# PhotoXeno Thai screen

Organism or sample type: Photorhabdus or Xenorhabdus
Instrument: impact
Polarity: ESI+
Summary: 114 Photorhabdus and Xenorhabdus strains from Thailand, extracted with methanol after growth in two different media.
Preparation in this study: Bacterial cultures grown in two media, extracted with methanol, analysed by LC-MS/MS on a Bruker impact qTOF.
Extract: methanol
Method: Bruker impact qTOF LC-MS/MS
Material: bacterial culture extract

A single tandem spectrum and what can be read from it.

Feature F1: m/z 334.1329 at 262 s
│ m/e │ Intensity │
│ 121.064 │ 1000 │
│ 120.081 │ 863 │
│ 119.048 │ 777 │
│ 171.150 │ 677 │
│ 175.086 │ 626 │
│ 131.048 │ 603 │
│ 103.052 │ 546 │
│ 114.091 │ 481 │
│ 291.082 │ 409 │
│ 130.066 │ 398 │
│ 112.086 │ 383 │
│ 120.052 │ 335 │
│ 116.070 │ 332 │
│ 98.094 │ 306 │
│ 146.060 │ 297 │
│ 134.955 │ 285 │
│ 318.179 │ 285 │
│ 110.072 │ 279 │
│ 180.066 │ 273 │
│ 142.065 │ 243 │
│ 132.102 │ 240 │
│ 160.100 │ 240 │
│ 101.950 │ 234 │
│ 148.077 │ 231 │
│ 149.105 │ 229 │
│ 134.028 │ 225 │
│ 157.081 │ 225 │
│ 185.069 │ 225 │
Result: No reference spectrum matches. No confident formula. By mass alone: 116.070 C5H10NO2+, 98.094 C6H12N+.
